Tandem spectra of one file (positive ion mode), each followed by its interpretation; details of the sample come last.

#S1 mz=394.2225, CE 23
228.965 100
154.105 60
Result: Ion formula probably C21H32NO6+. This scan alone may not settle the call. Retention time: 13.9 min.

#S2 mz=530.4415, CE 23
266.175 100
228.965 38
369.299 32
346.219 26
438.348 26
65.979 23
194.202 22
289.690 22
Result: Ion formula probably C30H60NO6+. Retention time: 13.9 min.

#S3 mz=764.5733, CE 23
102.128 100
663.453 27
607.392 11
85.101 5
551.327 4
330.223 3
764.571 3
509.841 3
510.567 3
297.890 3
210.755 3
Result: Unknown. Retention time: 13.8 min.

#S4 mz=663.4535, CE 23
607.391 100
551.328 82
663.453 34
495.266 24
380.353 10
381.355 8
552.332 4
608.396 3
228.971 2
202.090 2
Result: Likely Tris(2,4-di-tert-butylphenyl)phosphate, CC(C)(C)c1ccc(OP(=O)(Oc2ccc(C(C)(C)C)cc2C(C)(C)C)Oc2ccc(C(C)(C)C)cc2C(C)(C)C)c(C(C)(C)C)c1 (C42H63O4P, [M+H]+). Likely class: Organic phosphoric acids and derivatives. (p = 0.78). Retention time: 13.9 min.
Fragment ions: 663.453 C42H64O4P+ (precursor); 607.391 C38H56O4P+ loss of C4H8; 551.328 C34H48O4P+; 495.266 C30H40O4P+
Structure candidates for C42H63O4P [M+H]+, most likely first: Tris(2,4-di-tert-butylphenyl)phosphate, CC(C)(C)c1ccc(OP(=O)(Oc2ccc(C(C)(C)C)cc2C(C)(C)C)Oc2ccc(C(C)(C)C)cc2C(C)(C)C)c(C(C)(C)C)c1: 78%; something else: 22%

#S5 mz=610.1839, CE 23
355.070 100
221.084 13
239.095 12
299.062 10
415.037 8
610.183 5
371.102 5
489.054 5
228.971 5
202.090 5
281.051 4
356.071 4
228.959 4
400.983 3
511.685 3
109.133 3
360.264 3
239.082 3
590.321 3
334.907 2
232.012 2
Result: Likely siloxane background ion. (p = 0.95). Retention time: 13.8 min.

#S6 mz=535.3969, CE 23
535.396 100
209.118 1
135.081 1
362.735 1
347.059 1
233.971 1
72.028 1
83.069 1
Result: Ion formula probably C30H56NaO6+. Another ion of the same compound would help confirm this. Retention time: 13.8 min.

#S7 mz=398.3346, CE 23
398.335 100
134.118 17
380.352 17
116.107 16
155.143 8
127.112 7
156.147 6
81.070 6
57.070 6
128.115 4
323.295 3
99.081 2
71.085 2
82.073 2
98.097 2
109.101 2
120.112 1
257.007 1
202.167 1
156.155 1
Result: Ion formula C24H45O4+; adduct and structure open. What was isolated is the M+1 isotope of that ion. Retention time: 13.8 min.

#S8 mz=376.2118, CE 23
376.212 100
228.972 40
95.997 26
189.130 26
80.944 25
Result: Ion formula probably C21H30NO5+. This scan alone may not settle the call. Much of the strong signal is not assigned to this ion. Retention time: 13.8 min.

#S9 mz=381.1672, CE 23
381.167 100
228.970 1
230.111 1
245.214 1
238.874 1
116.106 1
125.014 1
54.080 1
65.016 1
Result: Ion formula probably C21H26NaO5+. Another ion of the same compound would help confirm this. Retention time: 13.8 min.

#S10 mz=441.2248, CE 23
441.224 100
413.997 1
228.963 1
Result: Ion formula probably C24H34NaO6+. This scan alone may not settle the call. Retention time: 13.8 min.

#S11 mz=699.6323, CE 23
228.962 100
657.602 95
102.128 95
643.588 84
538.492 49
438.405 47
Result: Ion formula C42H84NO6+; adduct and structure open. What was isolated is the M+1 isotope of that ion. (p = 0.97). Retention time: 13.8 min.

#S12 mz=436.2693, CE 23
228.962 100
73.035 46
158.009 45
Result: Ion formula probably C24H38NO6+. This scan alone may not settle the call. Much of the strong signal is not assigned to this ion. Retention time: 13.8 min.

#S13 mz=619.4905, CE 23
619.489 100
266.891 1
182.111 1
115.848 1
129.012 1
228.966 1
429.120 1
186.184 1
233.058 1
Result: Ion formula probably C36H68NaO6+. This scan alone may not settle the call. Retention time: 13.7 min.

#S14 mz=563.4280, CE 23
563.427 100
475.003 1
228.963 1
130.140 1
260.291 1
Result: Ion formula probably C32H60NaO6+. This scan alone may not settle the call. Retention time: 13.8 min.

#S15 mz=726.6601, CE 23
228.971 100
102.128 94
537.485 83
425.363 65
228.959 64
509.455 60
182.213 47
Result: Ion formula C44H88NO6+; adduct and structure open. This scan alone may not settle the call. Retention time: 13.8 min.

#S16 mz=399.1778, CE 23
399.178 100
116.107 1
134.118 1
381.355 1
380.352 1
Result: Ion formula probably C21H28NaO6+. Another ion of the same compound would help confirm this. Retention time: 13.9 min.

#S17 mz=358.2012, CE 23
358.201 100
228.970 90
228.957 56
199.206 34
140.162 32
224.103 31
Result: Ion formula probably C21H28NO4+. This scan alone may not settle the call. Retention time: 13.8 min.

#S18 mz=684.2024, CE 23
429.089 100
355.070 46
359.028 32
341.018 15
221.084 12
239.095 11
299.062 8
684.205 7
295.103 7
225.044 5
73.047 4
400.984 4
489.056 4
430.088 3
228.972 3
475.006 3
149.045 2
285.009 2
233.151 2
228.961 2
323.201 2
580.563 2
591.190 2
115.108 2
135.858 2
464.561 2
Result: Likely siloxane background ion. (p = 0.95). Retention time: 13.8 min.

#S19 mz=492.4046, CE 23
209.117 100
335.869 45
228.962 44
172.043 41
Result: Ion formula probably C30H54NO4+. Retention time: 13.8 min.

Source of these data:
Organism or sample type: Homo sapiens
Acquired on: Thermo Orbitrap Exploris 240
Material: cultured fibroblast cells
Treatment: HCMV infection (TB40/E-GFP)
Strain: HFF-hTERT fibroblasts
Time: 48 hours post infection
Sample: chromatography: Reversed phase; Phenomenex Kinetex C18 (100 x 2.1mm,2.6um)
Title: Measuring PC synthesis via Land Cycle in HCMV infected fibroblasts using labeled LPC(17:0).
